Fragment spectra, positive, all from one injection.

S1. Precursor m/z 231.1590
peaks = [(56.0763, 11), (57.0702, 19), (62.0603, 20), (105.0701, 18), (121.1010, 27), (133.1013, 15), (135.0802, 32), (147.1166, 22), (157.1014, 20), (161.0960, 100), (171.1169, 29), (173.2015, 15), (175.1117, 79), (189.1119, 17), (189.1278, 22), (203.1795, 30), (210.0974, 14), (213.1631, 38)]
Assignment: Tentative composition C12H23O4+. Retention time: 5.0 min.

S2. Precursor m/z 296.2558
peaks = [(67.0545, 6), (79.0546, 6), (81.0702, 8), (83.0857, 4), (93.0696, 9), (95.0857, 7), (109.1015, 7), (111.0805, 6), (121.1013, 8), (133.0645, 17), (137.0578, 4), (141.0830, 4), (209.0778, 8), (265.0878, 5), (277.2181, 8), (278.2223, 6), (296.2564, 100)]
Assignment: Reads as inorganic or metal-containing ion. This scan alone may not settle the call. Estimated probability 0.78. Retention time: 5.0 min.

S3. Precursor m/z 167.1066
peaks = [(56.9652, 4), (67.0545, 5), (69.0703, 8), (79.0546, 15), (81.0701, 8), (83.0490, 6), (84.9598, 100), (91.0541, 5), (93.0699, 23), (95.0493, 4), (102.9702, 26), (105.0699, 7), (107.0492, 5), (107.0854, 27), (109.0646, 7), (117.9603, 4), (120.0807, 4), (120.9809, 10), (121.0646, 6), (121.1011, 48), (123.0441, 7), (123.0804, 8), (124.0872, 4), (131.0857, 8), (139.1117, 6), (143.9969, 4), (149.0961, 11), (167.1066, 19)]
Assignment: Ion formula C10H15O2+; adduct and structure open. Retention time: 5.0 min.

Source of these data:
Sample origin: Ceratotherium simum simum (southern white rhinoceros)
Instrument: Q Exactive
Study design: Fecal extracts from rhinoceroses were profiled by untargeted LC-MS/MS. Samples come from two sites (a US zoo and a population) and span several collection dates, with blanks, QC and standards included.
Latitude and longitude as deposited: 32.88 N, 117.23 W
Sex: female
Method: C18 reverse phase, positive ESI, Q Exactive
Setting: zoo
Material: feces
Extract: methanol-water (1:1)
Health: healthy
Study: SD Zoo - Rhino fecal samples 2019
